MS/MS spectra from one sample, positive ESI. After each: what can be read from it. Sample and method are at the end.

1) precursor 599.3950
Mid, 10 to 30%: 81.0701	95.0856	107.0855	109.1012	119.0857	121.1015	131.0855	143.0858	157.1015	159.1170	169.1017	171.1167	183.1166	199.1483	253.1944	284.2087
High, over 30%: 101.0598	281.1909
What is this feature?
Ion formula probably C36H55O7+. Eluted at 696 s.
Annotated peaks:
- 81.0701 = C6H9+
- 95.0856 = C7H11+
- 101.0598 = C5H9O2+
- 107.0855 = C8H11+
- 109.1012 = C8H13+
- 119.0857 = C9H11+
- 121.1015 = C9H13+
- 131.0855 = C10H11+
- 143.0858 = C11H11+
- 157.1015 = C12H13+
- 159.1170 = C12H15+
- 169.1017 = C13H13+
- 171.1167 = C13H15+
- 183.1166 = C14H15+
- 199.1483 = C15H19+
- 253.1944 = C19H25+
- 281.1909 = C20H25O+

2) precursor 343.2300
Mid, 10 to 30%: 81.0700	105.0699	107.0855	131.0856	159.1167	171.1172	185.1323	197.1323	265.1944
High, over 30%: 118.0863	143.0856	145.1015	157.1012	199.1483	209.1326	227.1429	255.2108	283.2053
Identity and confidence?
By mass alone: 143.0856 C11H11+, 131.0856 C10H11+, 118.0863 C5H12NO2+, 107.0855 C8H11+, 105.0699 C8H9+, 81.0700 C6H9+. No confident formula. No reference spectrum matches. Eluted at 712 s.

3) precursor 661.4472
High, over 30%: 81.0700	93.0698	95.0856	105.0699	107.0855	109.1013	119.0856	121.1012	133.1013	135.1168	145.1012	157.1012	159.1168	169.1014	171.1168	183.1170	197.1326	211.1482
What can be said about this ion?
Ion formula probably C42H61O6+. Eluted at 702 s.
Annotated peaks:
- 81.0700 = C6H9+
- 93.0698 = C7H9+
- 95.0856 = C7H11+
- 105.0699 = C8H9+
- 107.0855 = C8H11+
- 109.1013 = C8H13+
- 119.0856 = C9H11+
- 121.1012 = C9H13+
- 133.1013 = C10H13+
- 135.1168 = C10H15+
- 145.1012 = C11H13+
- 157.1012 = C12H13+
- 159.1168 = C12H15+
- 169.1014 = C13H13+
- 171.1168 = C13H15+
- 183.1170 = C14H15+
- 197.1326 = C15H17+
- 211.1482 = C16H19+

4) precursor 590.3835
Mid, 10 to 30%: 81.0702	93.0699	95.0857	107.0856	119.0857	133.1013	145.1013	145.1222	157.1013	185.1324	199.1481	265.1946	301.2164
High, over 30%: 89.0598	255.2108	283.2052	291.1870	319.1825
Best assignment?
By mass alone: 157.1013 C12H13+, 145.1222 C8H17O2+, 145.1013 C11H13+, 133.1013 C10H13+, 119.0857 C9H11+, 107.0856 C8H11+, 95.0857 C7H11+, 93.0699 C7H9+, 89.0598 C4H9O2+, 81.0702 C6H9+. No confident formula. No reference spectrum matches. Eluted at 689 s.

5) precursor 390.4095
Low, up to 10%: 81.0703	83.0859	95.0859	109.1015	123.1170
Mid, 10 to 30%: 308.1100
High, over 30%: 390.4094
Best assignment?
By mass alone: 123.1170 C9H15+, 109.1015 C8H13+, 95.0859 C7H11+, 83.0859 C6H11+, 81.0703 C6H9+. No confident formula. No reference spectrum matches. Eluted at 776 s.

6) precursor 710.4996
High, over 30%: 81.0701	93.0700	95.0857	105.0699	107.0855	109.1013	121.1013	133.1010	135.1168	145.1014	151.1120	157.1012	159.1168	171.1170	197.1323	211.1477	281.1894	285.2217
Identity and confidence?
Candidate ion formulas, none certain: C43H68NO7+, score 0.69. If C43H68NO7+: main product ions: 285.2217 C20H29O+, 281.1894 C20H25O+, 211.1477 C16H19+, 197.1323 C15H17+, 171.1170 C13H15+, 159.1168 C12H15+, 157.1012 C12H13+, 151.1120 C10H15O+, 145.1014 C11H13+, 135.1168 C10H15+, 133.1010 C10H13+, 121.1013 C9H13+, 109.1013 C8H13+, 107.0855 C8H11+, 105.0699 C8H9+, 95.0857 C7H11+, 93.0700 C7H9+, 81.0701 C6H9+. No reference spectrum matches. Eluted at 702 s.

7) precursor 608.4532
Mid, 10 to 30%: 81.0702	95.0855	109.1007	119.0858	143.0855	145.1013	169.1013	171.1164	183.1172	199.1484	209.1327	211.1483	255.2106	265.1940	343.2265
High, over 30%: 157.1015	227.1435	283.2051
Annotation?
Candidate ion formulas, none certain: C35H62NO7+, score 0.56. If C35H62NO7+: fragments: 283.2051 C20H27O+, 265.1940 C20H25+, 255.2106 C19H27+, 227.1435 C16H19O+, 211.1483 C16H19+, 209.1327 C16H17+, 199.1484 C15H19+, 183.1172 C14H15+, 171.1164 C13H15+, 169.1013 C13H13+, 157.1015 C12H13+, 145.1013 C11H13+, 143.0855 C11H11+, 119.0858 C9H11+, 109.1007 C8H13+, 95.0855 C7H11+, 81.0702 C6H9+. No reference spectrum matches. Eluted at 706 s.

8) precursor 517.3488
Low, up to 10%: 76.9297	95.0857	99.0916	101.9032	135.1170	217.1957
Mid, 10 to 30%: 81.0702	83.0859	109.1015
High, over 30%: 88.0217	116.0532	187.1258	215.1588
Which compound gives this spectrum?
Ion formula C29H50NaO6+; adduct and structure open. This ion alone may not settle the call. Eluted at 713 s.

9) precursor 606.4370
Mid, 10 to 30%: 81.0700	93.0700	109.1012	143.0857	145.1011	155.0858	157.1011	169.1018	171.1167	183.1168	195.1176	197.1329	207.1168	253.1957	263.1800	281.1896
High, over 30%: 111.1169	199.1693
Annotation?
Ion formula probably C35H60NO7+. Eluted at 710 s.
Annotated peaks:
- 81.0700 = C6H9+
- 93.0700 = C7H9+
- 109.1012 = C8H13+
- 111.1169 = C8H15+
- 143.0857 = C11H11+
- 145.1011 = C11H13+
- 155.0858 = C12H11+
- 157.1011 = C12H13+
- 169.1018 = C13H13+
- 171.1167 = C13H15+
- 183.1168 = C14H15+
- 195.1176 = C15H15+
- 197.1329 = C15H17+
- 199.1693 = C12H23O2+
- 207.1168 = C16H15+
- 253.1957 = C19H25+
- 263.1800 = C20H23+
- 281.1896 = C20H25O+

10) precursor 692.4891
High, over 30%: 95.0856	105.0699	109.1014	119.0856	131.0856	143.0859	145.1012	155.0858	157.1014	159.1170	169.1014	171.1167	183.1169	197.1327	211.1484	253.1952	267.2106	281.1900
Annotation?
Candidate ion formulas, none certain: C43H66NO6+, score 0.62. If C43H66NO6+: assigned ions: 281.1900 C20H25O+, 267.2106 C20H27+, 253.1952 C19H25+, 211.1484 C16H19+, 197.1327 C15H17+, 183.1169 C14H15+, 171.1167 C13H15+, 169.1014 C13H13+, 159.1170 C12H15+, 157.1014 C12H13+, 155.0858 C12H11+, 145.1012 C11H13+, 143.0859 C11H11+, 131.0856 C10H11+, 119.0856 C9H11+, 109.1014 C8H13+, 105.0699 C8H9+, 95.0856 C7H11+. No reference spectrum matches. Eluted at 735 s.

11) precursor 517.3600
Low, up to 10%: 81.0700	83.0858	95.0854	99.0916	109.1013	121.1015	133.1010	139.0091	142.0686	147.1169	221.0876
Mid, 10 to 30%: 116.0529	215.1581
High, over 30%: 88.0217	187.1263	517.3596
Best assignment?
By mass alone: 99.0916 C5H11N2+, 95.0854 C7H11+, 83.0858 C6H11+, 81.0700 C6H9+. Candidate ion formulas, none certain: C27H54N2O3PS+, score 0.18. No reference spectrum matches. Eluted at 722 s.

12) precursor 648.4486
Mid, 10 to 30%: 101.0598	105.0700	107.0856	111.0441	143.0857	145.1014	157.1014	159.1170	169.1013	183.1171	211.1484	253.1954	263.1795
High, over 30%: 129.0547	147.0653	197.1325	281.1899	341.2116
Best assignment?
By mass alone: 169.1013 C13H13+, 159.1170 C12H15+, 157.1014 C12H13+, 147.0653 C6H11O4+, 145.1014 C11H13+, 143.0857 C11H11+, 129.0547 C6H9O3+, 111.0441 C6H7O2+, 107.0856 C8H11+, 105.0700 C8H9+, 101.0598 C5H9O2+. Candidate ion formulas, none certain: C37H62NO8+, score 0.28. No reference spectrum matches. Eluted at 695 s.

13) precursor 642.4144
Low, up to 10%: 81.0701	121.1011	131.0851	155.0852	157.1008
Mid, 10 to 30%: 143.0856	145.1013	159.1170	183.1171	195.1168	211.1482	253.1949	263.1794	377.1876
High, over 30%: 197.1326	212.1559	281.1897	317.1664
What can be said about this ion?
By mass alone: 159.1170 C12H15+, 157.1008 C12H13+, 155.0852 C12H11+, 145.1013 C11H13+, 143.0856 C11H11+, 131.0851 C10H11+, 121.1011 C9H13+, 81.0701 C6H9+. No confident formula. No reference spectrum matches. Eluted at 700 s.

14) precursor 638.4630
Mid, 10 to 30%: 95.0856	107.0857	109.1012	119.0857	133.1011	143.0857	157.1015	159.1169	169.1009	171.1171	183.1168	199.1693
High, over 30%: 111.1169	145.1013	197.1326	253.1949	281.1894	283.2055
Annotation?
Ion formula probably C36H64NO8+. Eluted at 699 s.
Annotated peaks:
- 95.0856 = C7H11+
- 107.0857 = C8H11+
- 109.1012 = C8H13+
- 111.1169 = C8H15+
- 119.0857 = C9H11+
- 133.1011 = C10H13+
- 143.0857 = C11H11+
- 145.1013 = C11H13+
- 157.1015 = C12H13+
- 159.1169 = C12H15+
- 169.1009 = C13H13+
- 171.1171 = C13H15+
- 183.1168 = C14H15+
- 197.1326 = C15H17+
- 199.1693 = C12H23O2+
- 253.1949 = C19H25+
- 281.1894 = C20H25O+
- 283.2055 = C20H27O+

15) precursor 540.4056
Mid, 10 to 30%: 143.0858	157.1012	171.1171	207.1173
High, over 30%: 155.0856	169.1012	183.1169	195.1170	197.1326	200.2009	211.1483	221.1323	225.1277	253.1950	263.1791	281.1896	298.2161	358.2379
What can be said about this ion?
Ion formula probably C34H54NO4+. Eluted at 702 s.
Annotated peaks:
- 143.0858 = C11H11+
- 155.0856 = C12H11+
- 157.1012 = C12H13+
- 169.1012 = C13H13+
- 171.1171 = C13H15+
- 183.1169 = C14H15+
- 195.1170 = C15H15+
- 197.1326 = C15H17+
- 200.2009 = C12H26NO+
- 207.1173 = C16H15+
- 211.1483 = C16H19+
- 221.1323 = C17H17+
- 225.1277 = C16H17O+
- 253.1950 = C19H25+
- 263.1791 = C20H23+
- 281.1896 = C20H25O+
- 298.2161 = C20H28NO+
- 358.2379 = C22H32NO3+

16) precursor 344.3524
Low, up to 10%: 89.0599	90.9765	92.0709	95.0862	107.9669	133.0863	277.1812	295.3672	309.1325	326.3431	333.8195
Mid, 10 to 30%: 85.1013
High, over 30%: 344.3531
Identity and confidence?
Mass differences fit H2O to 326.3431. By mass alone: 133.0863 C6H13O3+, 92.0709 C3H10NO2+, 89.0599 C4H9O2+, 85.1013 C6H13+. No confident formula. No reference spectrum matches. Eluted at 777 s.

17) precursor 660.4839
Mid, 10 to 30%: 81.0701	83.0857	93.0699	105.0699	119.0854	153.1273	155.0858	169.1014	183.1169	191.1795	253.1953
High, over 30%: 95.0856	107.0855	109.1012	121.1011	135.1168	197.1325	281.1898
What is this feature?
Candidate ion formulas, none certain: C39H66NO7+, score 0.82. If C39H66NO7+: peaks explained: 281.1898 C20H25O+, 253.1953 C19H25+, 197.1325 C15H17+, 191.1795 C14H23+, 183.1169 C14H15+, 169.1014 C13H13+, 155.0858 C12H11+, 153.1273 C10H17O+, 135.1168 C10H15+, 121.1011 C9H13+, 119.0854 C9H11+, 109.1012 C8H13+, 107.0855 C8H11+, 105.0699 C8H9+, 95.0856 C7H11+, 93.0699 C7H9+, 83.0857 C6H11+, 81.0701 C6H9+. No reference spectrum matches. Eluted at 704 s.

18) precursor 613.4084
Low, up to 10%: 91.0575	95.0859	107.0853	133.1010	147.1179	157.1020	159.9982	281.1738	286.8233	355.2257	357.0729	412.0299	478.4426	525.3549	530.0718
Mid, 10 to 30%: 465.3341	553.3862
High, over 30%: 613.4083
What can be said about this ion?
Mass differences fit C2H4O2 to 553.3862. By mass alone: 133.1010 C10H13+, 107.0853 C8H11+, 95.0859 C7H11+. No confident formula. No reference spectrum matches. Eluted at 750 s.

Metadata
Source given for the study: environmental samples
Acquired on: Q Exactive
Setting: coral reef, Moorea
Material: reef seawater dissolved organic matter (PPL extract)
Extract: solid-phase extraction (PPL)
Title: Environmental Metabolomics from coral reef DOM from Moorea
